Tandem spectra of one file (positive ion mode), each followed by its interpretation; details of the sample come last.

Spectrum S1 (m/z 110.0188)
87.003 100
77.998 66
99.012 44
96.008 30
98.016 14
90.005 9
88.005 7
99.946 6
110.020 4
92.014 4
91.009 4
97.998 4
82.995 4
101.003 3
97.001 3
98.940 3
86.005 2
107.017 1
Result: Reads as magnesium adduct ion (MgC2H7O2Na+). tR 14.2 min.

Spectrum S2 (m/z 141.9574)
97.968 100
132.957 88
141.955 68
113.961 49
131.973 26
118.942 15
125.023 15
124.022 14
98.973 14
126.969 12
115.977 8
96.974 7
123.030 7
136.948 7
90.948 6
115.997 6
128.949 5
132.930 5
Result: Reads as inorganic or metal-containing ion. tR 14.4 min.

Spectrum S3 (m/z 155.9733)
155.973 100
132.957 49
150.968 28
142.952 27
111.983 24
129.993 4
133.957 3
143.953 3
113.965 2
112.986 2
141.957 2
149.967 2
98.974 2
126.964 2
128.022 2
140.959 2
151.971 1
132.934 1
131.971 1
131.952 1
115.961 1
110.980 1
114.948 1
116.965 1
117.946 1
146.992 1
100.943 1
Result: Reads as inorganic or metal-containing ion. tR 14.5 min.

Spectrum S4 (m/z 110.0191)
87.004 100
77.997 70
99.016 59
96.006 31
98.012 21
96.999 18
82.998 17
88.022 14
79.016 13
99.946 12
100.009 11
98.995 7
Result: Reads as magnesium adduct ion (MgC2H7O2Na+). tR 14.5 min.

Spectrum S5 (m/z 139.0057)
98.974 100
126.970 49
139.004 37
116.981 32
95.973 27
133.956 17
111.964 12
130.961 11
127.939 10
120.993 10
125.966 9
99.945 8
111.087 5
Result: Tentative composition C3H7O4S+. A better scan would help confirm this. Some main peaks are unassigned, so the spectrum may be mixed. tR 14.4 min.

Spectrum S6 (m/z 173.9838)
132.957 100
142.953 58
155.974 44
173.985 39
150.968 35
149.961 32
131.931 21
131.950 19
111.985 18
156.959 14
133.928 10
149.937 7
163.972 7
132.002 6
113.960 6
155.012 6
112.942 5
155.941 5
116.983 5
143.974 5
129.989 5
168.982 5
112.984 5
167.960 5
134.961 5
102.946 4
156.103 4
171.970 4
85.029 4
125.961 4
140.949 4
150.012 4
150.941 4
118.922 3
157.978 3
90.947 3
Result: Reads as inorganic or metal-containing ion. tR 14.3 min.

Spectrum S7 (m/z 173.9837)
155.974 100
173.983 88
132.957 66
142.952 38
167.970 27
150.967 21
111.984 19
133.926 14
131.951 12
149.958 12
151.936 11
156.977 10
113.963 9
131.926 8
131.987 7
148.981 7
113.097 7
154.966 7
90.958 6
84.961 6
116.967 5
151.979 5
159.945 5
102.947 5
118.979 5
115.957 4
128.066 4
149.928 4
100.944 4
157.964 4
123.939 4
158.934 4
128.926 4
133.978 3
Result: Tentative composition C5H4NO4S+. A better scan would help confirm this. tR 14.4 min.
Fragment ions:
- m/z 173.983 C5H4NO4S+ precursor
- m/z 132.957 C3HO4S+ (C2H3N lost)
- m/z 131.951 C3O4S+•
- m/z 118.979 C3H3O3S+ (C2HNO lost)
- m/z 113.963 C3NO2S+ (C2H4O2 lost)
- m/z 111.984 C4H2NOS+ (CH2O3 lost)

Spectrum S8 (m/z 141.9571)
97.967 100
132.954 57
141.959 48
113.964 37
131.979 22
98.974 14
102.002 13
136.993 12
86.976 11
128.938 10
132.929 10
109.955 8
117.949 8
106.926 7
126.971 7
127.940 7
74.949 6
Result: Reads as inorganic or metal-containing ion. tR 14.4 min.

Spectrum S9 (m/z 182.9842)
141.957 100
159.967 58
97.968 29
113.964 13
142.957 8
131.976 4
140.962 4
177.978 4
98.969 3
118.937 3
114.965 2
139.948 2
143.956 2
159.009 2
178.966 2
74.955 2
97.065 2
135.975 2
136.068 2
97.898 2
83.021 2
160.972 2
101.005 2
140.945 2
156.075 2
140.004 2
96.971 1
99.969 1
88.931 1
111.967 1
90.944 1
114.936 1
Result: Reads as inorganic or metal-containing ion. tR 14.3 min.

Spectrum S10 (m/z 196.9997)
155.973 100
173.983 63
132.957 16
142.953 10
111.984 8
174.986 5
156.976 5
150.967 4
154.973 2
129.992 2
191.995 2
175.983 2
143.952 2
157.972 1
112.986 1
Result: Reads as inorganic or metal-containing ion. tR 14.4 min.

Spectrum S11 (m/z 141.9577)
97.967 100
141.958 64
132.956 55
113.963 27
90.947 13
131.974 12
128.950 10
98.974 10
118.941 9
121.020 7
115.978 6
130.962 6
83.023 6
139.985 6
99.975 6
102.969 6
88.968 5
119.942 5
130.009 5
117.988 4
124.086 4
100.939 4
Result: Reads as inorganic or metal-containing ion. tR 14.4 min.

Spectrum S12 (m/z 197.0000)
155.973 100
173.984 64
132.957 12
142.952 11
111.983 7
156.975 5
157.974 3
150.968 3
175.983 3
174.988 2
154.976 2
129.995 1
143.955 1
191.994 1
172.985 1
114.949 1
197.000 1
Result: Reads as inorganic or metal-containing ion. tR 14.3 min.

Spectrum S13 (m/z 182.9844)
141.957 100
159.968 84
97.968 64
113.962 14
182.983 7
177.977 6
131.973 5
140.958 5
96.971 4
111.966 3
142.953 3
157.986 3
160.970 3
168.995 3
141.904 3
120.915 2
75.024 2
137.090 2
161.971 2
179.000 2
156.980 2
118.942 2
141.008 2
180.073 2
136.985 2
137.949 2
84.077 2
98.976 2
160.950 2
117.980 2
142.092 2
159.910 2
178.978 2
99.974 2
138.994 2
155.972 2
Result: Reads as inorganic or metal-containing ion. tR 14.3 min.

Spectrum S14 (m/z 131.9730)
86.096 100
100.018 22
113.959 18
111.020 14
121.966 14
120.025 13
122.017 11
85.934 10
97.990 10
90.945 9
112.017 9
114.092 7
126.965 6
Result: Reads as iron adduct ion (FeC2H6NO2+). A better scan would help confirm this. tR 14.2 min.

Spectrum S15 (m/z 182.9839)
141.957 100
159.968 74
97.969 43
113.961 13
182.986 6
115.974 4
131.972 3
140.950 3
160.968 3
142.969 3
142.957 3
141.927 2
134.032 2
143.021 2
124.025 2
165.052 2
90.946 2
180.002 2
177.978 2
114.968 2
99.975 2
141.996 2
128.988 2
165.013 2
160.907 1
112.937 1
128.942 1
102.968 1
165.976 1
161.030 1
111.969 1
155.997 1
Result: Reads as inorganic or metal-containing ion. tR 14.4 min.

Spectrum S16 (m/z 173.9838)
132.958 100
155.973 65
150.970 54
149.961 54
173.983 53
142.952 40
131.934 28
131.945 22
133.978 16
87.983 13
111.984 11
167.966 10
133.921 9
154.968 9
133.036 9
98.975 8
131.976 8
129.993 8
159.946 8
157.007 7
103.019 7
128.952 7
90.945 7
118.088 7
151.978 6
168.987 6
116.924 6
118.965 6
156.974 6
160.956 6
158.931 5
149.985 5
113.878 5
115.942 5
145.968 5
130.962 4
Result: Reads as inorganic or metal-containing ion. tR 14.4 min.

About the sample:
Organism or sample type: Mus musculus
MS platform: maXis
Health: autism spectrum disorder model
Dataset: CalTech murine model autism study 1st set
